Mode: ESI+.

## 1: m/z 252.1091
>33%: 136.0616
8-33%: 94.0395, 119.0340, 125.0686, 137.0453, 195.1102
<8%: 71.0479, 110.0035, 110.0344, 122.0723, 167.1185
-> Tentatively Deoxyadenosine, Nc1ncnc2c1ncn2C1CC(O)C(CO)O1 or a related isomer (C10H13N5O3, [M+H]+). Retention time: 0.8 min.
Candidates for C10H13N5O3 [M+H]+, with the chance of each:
  Deoxyadenosine, Nc1ncnc2c1ncn2C1CC(O)C(CO)O1 (0.30)
  5'-deoxyadenosine, CC1OC(n2cnc3c(N)ncnc32)C(O)C1O (0.06)
  cordycepin, Nc1ncnc2c1ncn2C1OC(CO)CC1O (0.05)
  not listed (0.59)
Peak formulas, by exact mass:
  137.0453 C5H5N4O+
  136.0616 C5H6N5+
  119.0340 C5H3N4+
  110.0344 C4H4N3O+
  94.0395 C4H4N3+
  71.0479 C4H7O+

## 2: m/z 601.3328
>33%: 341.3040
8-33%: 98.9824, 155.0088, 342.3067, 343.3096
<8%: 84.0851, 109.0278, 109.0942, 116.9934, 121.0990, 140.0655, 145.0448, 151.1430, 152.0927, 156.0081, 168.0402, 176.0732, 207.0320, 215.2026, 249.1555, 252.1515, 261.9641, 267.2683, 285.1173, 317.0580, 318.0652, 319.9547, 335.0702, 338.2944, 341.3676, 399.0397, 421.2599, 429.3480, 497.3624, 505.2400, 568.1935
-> Probably LPI 18:0, C27H53O12P, as [M+H]+. Retention time: 7.1 min.
Peak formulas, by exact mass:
  505.2400 C20H42O12P+ (loss of C7H12)
  421.2599 C24H37O6+
  341.3040 C21H41O3+
  335.0702 C9H20O11P+
  285.1173 C10H21O9+
  267.2683 C18H35O+
  155.0088 C3H8O5P+
  109.0278 C6H5O2+

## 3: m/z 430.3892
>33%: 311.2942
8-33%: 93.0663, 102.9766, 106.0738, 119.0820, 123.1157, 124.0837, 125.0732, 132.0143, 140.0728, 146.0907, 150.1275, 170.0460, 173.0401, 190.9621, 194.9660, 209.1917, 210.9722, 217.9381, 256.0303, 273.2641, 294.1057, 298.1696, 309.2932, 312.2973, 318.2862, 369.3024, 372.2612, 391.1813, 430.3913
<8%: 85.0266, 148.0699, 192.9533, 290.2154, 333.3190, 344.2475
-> Ion formula probably C25H52NO4+. Much of the strong signal is not assigned to this ion. Retention time: 8.0 min.

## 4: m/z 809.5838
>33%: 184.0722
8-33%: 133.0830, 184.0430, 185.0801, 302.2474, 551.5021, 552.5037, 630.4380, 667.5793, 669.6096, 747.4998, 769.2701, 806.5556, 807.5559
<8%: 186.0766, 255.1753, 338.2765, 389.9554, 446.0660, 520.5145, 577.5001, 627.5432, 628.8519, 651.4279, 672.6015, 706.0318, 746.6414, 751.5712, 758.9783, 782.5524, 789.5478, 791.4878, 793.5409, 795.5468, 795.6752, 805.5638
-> Ion formula probably C45H82N2O8P+. A better scan would help confirm this. Retention time: 8.2 min.
Peak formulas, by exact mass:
  793.5409 C44H78N2O8P+ (loss of CH4)
  751.5712 C43H80N2O6P+ (loss of C2H2O2)
  747.4998 C42H72N2O7P+ (loss of C3H10O)
  302.2474 C20H32NO+
  255.1753 C18H23O+
  185.0801 C9H13O4+

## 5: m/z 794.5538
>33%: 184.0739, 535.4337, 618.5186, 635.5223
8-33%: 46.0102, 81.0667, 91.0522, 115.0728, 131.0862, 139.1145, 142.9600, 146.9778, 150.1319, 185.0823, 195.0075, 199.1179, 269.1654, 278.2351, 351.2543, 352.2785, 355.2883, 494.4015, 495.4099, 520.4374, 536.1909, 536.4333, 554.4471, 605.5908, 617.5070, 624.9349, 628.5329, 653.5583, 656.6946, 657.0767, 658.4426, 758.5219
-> Mass differences fit C6H8O6 to 618.5186. Small ions: 131.0862 C10H11+. Retention time: 8.5 min.

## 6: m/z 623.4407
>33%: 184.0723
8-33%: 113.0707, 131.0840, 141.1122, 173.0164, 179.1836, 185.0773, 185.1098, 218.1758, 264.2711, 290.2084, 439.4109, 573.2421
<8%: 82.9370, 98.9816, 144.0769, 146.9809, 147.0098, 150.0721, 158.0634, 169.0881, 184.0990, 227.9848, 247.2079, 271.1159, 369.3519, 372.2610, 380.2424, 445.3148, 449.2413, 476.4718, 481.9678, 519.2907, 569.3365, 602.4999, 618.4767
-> Tentatively the lipid PC 23:1 (C31H60NO8P, [M+NH4]+). Retention time: 8.5 min.
Peak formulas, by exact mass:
  439.4109 C28H55O3+
  218.1758 C11H24NO3+
  131.0840 C10H11+
  113.0707 C5H9N2O+

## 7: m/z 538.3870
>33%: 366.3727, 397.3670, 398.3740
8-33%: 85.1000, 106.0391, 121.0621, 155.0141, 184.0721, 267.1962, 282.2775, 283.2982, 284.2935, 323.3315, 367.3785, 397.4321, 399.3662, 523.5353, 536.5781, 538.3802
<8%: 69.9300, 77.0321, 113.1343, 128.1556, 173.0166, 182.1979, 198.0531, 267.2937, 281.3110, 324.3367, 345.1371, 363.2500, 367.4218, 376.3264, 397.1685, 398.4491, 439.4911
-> Ion formula probably C27H57NO7P+. Retention time: 8.9 min.
Peak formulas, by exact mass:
  538.3802 precursor
  397.3670 C25H49O3+
  366.3727 C24H48NO+
  323.3315 C22H43O+
  284.2935 C18H38NO+
  283.2982 C19H39O+
  282.2775 C18H36NO+
  267.1962 C16H27O3+
  85.1000 C6H13+

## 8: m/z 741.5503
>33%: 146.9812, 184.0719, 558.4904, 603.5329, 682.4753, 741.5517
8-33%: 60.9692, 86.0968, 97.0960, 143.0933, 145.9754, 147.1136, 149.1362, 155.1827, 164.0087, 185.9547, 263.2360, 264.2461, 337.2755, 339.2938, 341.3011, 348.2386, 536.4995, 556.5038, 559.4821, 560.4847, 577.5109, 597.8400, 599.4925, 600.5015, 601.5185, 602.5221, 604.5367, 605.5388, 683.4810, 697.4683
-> Tentatively the lipid SM 34:1;O3 (C39H79N2O7P, [M+Na]+). Retention time: 9.0 min.
Peak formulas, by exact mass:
  741.5517 precursor
  682.4753 C36H70NNaO7P+ (loss of C3H9N)
  600.5015 C38H66NO4+
  341.3011 C21H41O3+
  263.2360 C18H31O+
  146.9812 C2H5NaO4P+
  86.0968 C5H12N+

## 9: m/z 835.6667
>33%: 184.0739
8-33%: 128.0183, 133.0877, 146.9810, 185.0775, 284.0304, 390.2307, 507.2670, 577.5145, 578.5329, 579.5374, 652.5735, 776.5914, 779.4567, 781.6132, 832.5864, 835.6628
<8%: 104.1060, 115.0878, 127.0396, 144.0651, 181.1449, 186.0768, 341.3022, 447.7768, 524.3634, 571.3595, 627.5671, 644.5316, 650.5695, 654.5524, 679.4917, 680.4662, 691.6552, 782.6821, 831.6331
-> Likely formula C49H91N2O6P ([M+H]+, ion C49H92N2O6P+). Retention time: 9.0 min.
Peak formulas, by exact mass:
  835.6628 precursor
  781.6132 C45H86N2O6P+ (loss of C4H6)
  776.5914 C46H83NO6P+ (loss of C3H9N)
  644.5316 C37H75NO5P+
  341.3022 C21H41O3+
  284.0304 C11H11NO6P+
  144.0651 C6H10NO3+
  127.0396 C6H7O3+
  104.1060 C5H14NO+

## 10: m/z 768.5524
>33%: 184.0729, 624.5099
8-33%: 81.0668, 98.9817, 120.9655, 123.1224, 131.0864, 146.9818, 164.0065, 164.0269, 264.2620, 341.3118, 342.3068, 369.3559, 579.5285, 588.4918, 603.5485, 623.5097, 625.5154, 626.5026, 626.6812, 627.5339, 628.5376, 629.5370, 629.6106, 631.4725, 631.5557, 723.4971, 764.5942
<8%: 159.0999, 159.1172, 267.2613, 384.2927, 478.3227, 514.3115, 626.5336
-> Ion formula probably C43H79NO8P+. Likely class: Glycerophospholipids. Retention time: 9.1 min.
Peak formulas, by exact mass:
  723.4971 C41H72O8P+ (loss of C2H7N)
  628.5376 C37H75NO4P+
  627.5339 C41H71O4+
  624.5099 C37H71NO4P+
  159.1172 C12H15+
  159.0999 C8H15O3+
  131.0864 C10H11+

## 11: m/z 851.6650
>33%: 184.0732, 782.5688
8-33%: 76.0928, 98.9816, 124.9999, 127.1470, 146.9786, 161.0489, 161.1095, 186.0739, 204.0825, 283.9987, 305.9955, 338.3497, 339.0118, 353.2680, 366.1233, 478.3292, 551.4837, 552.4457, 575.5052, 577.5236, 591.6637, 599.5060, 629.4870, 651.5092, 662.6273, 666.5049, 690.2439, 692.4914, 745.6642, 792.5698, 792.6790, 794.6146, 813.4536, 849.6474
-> Tentatively the lipid SM 44:5;O3 (C49H91N2O7P, [M+H]+). Retention time: 9.2 min.
Peak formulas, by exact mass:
  551.4837 C38H63O2+
  478.3292 C24H49NO6P+
  186.0739 C8H12NO4+
  127.1470 C9H19+
  124.9999 C2H6O4P+

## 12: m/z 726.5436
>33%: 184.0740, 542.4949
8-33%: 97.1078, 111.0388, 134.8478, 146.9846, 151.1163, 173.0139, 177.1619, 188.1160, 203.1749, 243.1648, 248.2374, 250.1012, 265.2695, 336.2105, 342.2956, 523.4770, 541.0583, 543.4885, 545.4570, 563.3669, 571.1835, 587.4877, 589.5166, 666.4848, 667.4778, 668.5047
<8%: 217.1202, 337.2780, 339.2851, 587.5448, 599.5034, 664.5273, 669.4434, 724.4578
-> Ion formula probably C41H77NO7P+. Retention time: 9.5 min.
Peak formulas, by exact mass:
  668.5047 C38H71NO6P+ (loss of C3H6O)
  666.4848 C38H69NO6P+ (loss of C3H8O)
  599.5034 C39H67O4+
  589.5166 C38H69O4+
  545.4570 C35H61O4+
  248.2374 C17H30N+
  217.1202 C14H17O2+
  177.1619 C13H21+
  146.9846 C4H4O4P+

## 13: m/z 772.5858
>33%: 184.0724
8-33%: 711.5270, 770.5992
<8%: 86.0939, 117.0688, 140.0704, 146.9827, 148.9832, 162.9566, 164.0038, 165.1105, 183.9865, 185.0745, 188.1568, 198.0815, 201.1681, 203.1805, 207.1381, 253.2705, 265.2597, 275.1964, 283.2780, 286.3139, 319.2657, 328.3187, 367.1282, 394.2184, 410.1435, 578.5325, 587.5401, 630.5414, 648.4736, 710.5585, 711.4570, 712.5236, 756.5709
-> Ion formula probably C43H83NO8P+. Retention time: 9.6 min.
Peak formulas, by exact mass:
  712.5236 C40H75NO7P+ (loss of C3H8O)
  711.5270 C41H76O7P+ (loss of C2H7NO)
  630.5414 C40H72NO4+
  587.5401 C39H71O3+
  578.5325 C40H68NO+
  367.1282 C18H24O6P+
  328.3187 C20H42NO2+
  207.1381 C13H19O2+
  203.1805 C15H23+
  165.1105 C7H17O4+
  146.9827 C4H4O4P+
  140.0704 C7H10NO2+
  117.0688 C9H9+

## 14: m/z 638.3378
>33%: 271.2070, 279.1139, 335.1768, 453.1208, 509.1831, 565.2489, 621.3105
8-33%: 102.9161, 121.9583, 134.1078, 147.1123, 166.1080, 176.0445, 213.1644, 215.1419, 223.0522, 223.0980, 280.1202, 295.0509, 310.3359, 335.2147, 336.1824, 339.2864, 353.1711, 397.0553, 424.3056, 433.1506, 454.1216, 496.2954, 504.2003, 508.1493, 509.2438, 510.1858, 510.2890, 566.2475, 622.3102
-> Ion formula probably C33H54NO7P2+. Retention time: 9.8 min.
Candidates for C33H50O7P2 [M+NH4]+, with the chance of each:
  CC(C)(C)c1ccc(OP2OCC3(CO2)COP(=O)(Oc2ccc(C(C)(C)C)cc2C(C)(C)C)OC3)c(C(C)(C)C)c1 (0.12)
  not listed (0.88)
Peak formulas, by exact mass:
  621.3105 C33H51O7P2+ (loss of NH3)
  565.2489 C29H43O7P2+ (loss of C4H11N)
  510.2890 C27H46NO4P2+
  509.1831 C25H35O7P2+
  453.1208 C21H27O7P2+
  433.1506 C19H31O7P2+
  397.0553 C17H19O7P2+
  339.2864 C21H39O3+
  271.2070 C19H27O+
  215.1419 C15H19O+
  213.1644 C16H21+
  166.1080 C6H16NO4+

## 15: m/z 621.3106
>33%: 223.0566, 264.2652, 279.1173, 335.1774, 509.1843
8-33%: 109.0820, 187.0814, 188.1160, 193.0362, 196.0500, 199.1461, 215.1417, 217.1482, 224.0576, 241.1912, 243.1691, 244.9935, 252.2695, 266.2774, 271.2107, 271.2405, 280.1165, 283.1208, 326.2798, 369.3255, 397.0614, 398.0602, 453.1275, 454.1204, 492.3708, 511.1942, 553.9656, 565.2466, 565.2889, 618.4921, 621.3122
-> Composition C33H51O7P2+; not identified further. A better scan would help confirm this. Retention time: 9.8 min.

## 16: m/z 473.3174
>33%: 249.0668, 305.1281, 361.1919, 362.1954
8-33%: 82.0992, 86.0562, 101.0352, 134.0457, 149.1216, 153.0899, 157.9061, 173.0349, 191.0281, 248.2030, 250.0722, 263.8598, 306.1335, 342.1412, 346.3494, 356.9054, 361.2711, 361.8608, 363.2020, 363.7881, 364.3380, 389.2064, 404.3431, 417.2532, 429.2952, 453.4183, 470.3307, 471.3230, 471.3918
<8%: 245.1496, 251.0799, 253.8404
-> Likely formula C29H45O3P ([M+H]+, ion C29H46O3P+). Likely class: Benzene and substituted derivatives. Retention time: 9.8 min.
Candidates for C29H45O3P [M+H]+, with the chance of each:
  CC(C)(C)c1ccc(OP(C)(=O)Oc2ccc(C(C)(C)C)cc2C(C)(C)C)c(C(C)(C)C)c1 (0.25)
  bis(2,4-ditert-butylphenyl) methyl phosphite, COP(Oc1ccc(C(C)(C)C)cc1C(C)(C)C)Oc1ccc(C(C)(C)C)cc1C(C)(C)C (0.14)
  Cc1cc(C(C)(C)C)c(OP(O)Oc2ccc(C(C)(C)C)cc2C(C)(C)C)c(C(C)(C)C)c1 (0.11)
  not listed (0.50)
Peak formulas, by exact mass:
  417.2532 C25H38O3P+ (loss of C4H8)
  361.1919 C21H30O3P+
  305.1281 C17H22O3P+
  173.0349 C7H10O3P+

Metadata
Source given for the study: Homo sapiens
Instrument: maXis
Preparation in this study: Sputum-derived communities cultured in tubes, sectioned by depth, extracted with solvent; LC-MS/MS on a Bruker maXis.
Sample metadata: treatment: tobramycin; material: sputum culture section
Study: 3D WinCF Tubes
